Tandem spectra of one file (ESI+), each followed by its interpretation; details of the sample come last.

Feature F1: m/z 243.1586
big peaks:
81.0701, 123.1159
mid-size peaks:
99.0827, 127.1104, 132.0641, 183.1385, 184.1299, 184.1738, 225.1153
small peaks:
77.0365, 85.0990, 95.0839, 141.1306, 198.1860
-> C13H23O4+; most likely C13H22O4 as [M+H]+. No structure assigned. This scan alone may not settle the call. (p = 0.88). Retention 209 s.
Peaks:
- 183.1385 C11H19O2+ loss of C2H4O2
- 123.1159 C9H15+ loss of C4H8O4
- 81.0701 C6H9+ loss of C7H14O4

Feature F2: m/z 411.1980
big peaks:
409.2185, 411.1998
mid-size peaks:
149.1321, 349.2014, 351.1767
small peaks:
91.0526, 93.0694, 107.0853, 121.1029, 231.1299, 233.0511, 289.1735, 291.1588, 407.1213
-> C19H32NaO8+; most likely C19H32O8 as [M+Na]+. No structure assigned. Retention 209 s.

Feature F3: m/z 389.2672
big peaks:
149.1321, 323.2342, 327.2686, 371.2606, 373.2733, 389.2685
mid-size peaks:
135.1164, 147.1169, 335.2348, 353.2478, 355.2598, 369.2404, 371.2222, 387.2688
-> Tentative composition C24H37O4+. Retention 212 s.

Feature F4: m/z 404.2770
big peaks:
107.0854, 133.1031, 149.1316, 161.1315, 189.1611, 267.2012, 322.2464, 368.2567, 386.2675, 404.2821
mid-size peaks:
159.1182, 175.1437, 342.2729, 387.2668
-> Tentative composition C22H39NNaO4+. (p = 0.57). Retention 212 s.
Peaks:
- 386.2675 C22H37NNaO3+ loss of H2O
- 161.1315 C12H17+
- 149.1316 C11H17+
- 107.0854 C8H11+

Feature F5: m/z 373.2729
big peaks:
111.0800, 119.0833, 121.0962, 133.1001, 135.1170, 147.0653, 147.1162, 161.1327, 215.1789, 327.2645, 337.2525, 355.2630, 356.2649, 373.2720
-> The ion is C24H37O3+. Retention 214 s.

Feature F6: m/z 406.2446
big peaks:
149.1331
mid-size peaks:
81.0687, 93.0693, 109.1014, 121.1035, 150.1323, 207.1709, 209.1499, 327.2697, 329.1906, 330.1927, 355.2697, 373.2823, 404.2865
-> C19H36NO8+; most likely C19H32O8 as [M+NH4]+. No structure assigned. This scan alone may not settle the call. (p = 0.73). Retention 214 s.
Peaks:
- 149.1331 C11H17+
- 109.1014 C8H13+
- 93.0693 C7H9+

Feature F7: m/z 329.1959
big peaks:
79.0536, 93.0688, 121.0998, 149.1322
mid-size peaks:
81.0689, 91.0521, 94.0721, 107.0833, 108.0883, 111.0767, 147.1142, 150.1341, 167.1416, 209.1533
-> C17H29O6+; most likely C17H28O6 as [M+H]+. No structure assigned. This scan alone may not settle the call. (p = 0.88). Retention 215 s.
Peaks:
- 209.1533 C13H21O2+ loss of C4H8O4
- 149.1322 C11H17+ loss of C6H12O6
- 93.0688 C7H9+
- 81.0689 C6H9+
- 79.0536 C6H7+

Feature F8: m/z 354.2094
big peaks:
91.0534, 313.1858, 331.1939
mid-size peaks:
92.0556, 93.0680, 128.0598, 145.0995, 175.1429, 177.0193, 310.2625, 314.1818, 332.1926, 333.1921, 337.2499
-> Fragments with one fitting formula: 91.0534 C7H7+. Often a marker: 91.0534 (benzyl or tropylium); isomers are possible. Formula: undetermined. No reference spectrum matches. Retention 215 s.

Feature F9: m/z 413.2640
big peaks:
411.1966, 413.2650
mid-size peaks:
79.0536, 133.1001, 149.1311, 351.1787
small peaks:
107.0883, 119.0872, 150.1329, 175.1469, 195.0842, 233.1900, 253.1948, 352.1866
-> Tentative composition C24H38NaO4+. Another ion of the same compound would help confirm this. Retention 216 s.

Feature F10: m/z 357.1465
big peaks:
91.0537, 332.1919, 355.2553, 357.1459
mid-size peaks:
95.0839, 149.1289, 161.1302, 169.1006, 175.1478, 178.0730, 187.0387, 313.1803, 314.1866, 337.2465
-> Fragments with one fitting formula: 169.1006 C13H13+, 91.0537 C7H7+. Often a marker: 91.0537 (benzyl or tropylium); isomers are possible. Formula: undetermined. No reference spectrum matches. Retention 218 s.

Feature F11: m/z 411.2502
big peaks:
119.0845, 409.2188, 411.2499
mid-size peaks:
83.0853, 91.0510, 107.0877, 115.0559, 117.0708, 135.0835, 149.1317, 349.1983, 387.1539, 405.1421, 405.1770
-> Tentative composition C24H36NaO4+. Retention 222 s.

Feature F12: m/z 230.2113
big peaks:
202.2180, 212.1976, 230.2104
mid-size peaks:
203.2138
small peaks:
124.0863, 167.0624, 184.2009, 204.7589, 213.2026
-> The ion is C13H28NO2+. This scan alone may not settle the call. Retention 222 s.

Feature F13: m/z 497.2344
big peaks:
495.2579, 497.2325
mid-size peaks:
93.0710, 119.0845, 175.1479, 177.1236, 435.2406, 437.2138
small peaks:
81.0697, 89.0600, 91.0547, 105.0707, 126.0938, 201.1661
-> Neutral losses: C2H4O2 to 437.2138. Fragments with one fitting formula: 119.0845 C9H11+, 91.0547 C7H7+, 89.0600 C4H9O2+, 81.0697 C6H9+. Formula: undetermined. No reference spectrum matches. Retention 223 s.

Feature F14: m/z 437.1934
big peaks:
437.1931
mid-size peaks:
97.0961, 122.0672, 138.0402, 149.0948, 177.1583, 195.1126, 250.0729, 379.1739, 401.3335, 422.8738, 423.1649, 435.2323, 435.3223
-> Tentative composition C24H30NaO6+. This scan alone may not settle the call. Retention 225 s.

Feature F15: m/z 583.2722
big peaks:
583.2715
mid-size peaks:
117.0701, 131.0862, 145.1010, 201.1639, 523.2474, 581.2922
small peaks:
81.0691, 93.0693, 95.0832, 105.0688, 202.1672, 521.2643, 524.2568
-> Tentative composition C27H44NaO12+. This scan alone may not settle the call. (p = 0.89). Retention 226 s.
Peaks:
- 583.2715 C27H44NaO12+ precursor
- 524.2568 C25H41NaO10+•
- 201.1639 C15H21+
- 145.1010 C11H13+
- 131.0862 C10H11+
- 117.0701 C9H9+
- 105.0688 C8H9+
- 93.0693 C7H9+
- 81.0691 C6H9+

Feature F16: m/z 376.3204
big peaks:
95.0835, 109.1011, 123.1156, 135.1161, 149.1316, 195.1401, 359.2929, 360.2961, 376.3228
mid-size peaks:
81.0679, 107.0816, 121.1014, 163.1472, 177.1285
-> C24H42NO2+; most likely C24H41NO2 as [M+H]+. No structure assigned. Retention 226 s.

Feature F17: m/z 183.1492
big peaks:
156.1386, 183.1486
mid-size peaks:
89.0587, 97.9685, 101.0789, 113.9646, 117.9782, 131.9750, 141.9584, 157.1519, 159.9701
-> C10H19N2O+; most likely C10H18N2O as [M+H]+. No structure assigned. This scan alone may not settle the call. (p = 0.86). Retention 229 s.
Peaks:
- 183.1486 C10H19N2O+ precursor
- 156.1386 C9H18NO+ loss of HCN

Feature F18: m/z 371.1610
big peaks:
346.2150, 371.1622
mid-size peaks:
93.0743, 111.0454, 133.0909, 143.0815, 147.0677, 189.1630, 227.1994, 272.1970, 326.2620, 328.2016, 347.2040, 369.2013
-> Fragments with one fitting formula: 143.0815 C6H11N2O2+. Formula: undetermined. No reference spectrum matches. Retention 230 s.

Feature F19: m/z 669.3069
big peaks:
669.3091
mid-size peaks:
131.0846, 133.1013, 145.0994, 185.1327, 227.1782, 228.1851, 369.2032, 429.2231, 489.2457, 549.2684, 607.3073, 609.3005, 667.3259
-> Tentative composition C31H50NaO14+. This scan alone may not settle the call. (p = 0.68). Retention 231 s.
Peaks:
- 669.3091 C31H50NaO14+ precursor
- 607.3073 C30H48NaO11+ loss of CH2O3
- 489.2457 C25H38NaO8+ loss of C6H12O6
- 429.2231 C23H34NaO6+
- 369.2032 C21H30NaO4+
- 227.1782 C17H23+
- 185.1327 C14H17+
- 133.1013 C10H13+
- 131.0846 C10H11+

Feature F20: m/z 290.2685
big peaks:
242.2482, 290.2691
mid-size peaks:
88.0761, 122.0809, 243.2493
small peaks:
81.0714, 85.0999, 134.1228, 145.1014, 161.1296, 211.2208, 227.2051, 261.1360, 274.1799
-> Tentative composition C16H36NO3+. This scan alone may not settle the call. (p = 0.83). Retention 232 s.
Peaks:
- 290.2691 C16H36NO3+ precursor
- 242.2482 C15H32NO+ loss of CH4O2
- 122.0809 C4H12NO3+ loss of C12H24
- 88.0761 C4H10NO+

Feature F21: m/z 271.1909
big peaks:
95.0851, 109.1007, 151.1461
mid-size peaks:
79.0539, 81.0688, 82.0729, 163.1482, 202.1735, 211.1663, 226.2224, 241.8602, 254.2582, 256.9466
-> C15H27O4+; most likely C15H26O4 as [M+H]+. No structure assigned. This scan alone may not settle the call. (p = 0.80). Retention 235 s.
Peaks:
- 163.1482 C12H19+ loss of C3H8O4
- 109.1007 C8H13+ loss of C7H14O4
- 95.0851 C7H11+ loss of C8H16O4
- 81.0688 C6H9+ loss of C9H18O4
- 79.0539 C6H7+ loss of C9H20O4

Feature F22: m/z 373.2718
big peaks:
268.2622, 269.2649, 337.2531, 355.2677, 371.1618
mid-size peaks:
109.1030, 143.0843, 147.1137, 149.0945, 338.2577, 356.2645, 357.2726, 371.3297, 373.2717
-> The ion is C24H37O3+. This scan alone may not settle the call. Some main peaks are unassigned, so the spectrum may be mixed. Retention 236 s.

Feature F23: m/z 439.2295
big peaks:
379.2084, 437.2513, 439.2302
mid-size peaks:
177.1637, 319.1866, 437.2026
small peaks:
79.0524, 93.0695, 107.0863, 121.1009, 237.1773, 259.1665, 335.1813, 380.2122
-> Tentative composition C21H36NaO8+. (p = 0.89). Retention 236 s.
Peaks:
- 439.2302 C21H36NaO8+ precursor
- 379.2084 C19H32NaO6+ loss of C2H4O2
- 335.1813 C17H28NaO5+ loss of C4H8O3
- 319.1866 C17H28NaO4+ loss of C4H8O4
- 259.1665 C15H24NaO2+ loss of C6H12O6
- 177.1637 C13H21+
- 121.1009 C9H13+
- 107.0863 C8H11+
- 93.0695 C7H9+

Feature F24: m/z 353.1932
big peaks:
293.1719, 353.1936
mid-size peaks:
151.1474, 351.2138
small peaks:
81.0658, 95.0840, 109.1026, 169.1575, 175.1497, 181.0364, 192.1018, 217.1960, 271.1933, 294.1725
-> Tentative composition C17H30NaO6+. This scan alone may not settle the call. (p = 0.84). Retention 236 s.
Peaks:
- 353.1936 C17H30NaO6+ precursor
- 293.1719 C15H26NaO4+ loss of C2H4O2
- 217.1960 C16H25+ loss of CH5NaO6
- 169.1575 C11H21O+ loss of C6H9NaO5
- 151.1474 C11H19+

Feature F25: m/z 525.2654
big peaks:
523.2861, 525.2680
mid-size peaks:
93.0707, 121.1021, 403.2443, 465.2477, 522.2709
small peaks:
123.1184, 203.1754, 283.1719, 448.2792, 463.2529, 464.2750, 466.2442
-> Tentative composition C25H42NaO10+. This scan alone may not settle the call. Retention 237 s.

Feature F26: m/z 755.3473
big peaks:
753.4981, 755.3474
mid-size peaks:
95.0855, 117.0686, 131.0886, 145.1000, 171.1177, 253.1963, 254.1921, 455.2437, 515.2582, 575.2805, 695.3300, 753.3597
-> Fragments with one fitting formula: 95.0855 C7H11+. Formula: undetermined. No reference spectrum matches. Retention 238 s.

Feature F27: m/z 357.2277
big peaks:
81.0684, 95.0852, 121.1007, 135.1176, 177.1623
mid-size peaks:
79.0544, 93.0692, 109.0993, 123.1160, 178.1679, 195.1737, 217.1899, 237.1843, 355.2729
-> C19H33O6+; most likely C19H32O6 as [M+H]+. No structure assigned. This scan alone may not settle the call. (p = 0.75). Retention 239 s.
Peaks:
- 237.1843 C15H25O2+ loss of C4H8O4
- 195.1737 C13H23O+ loss of C6H10O5
- 135.1176 C10H15+
- 123.1160 C9H15+
- 121.1007 C9H13+
- 95.0852 C7H11+
- 93.0692 C7H9+
- 79.0544 C6H7+

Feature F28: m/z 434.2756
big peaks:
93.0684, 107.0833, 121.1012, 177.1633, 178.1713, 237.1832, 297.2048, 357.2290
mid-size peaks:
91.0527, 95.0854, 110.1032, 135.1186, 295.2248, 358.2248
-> Tentative composition C21H40NO8+. Another ion of the same compound would help confirm this. (p = 0.81). Retention 239 s.
Peaks:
- 297.2048 C17H29O4+ loss of C4H11NO4
- 295.2248 C18H31O3+ loss of C3H9NO5
- 177.1633 C13H21+
- 121.1012 C9H13+
- 95.0854 C7H11+

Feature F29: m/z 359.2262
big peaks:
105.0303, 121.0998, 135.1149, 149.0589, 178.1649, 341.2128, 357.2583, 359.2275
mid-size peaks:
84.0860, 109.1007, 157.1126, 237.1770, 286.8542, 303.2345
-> Tentative composition C16H31N4O5+. This spectrum alone may not be enough to confirm it. Retention 241 s.

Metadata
Organism: Homo sapiens
Mass spectrometer: maXis
Preparation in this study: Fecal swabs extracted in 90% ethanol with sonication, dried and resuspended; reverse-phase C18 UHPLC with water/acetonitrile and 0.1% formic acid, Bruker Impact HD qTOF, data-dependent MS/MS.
Run details: material: feces (swab extract); extract: 90% ethanol
Data set: AMG 500 09202016
MassIVE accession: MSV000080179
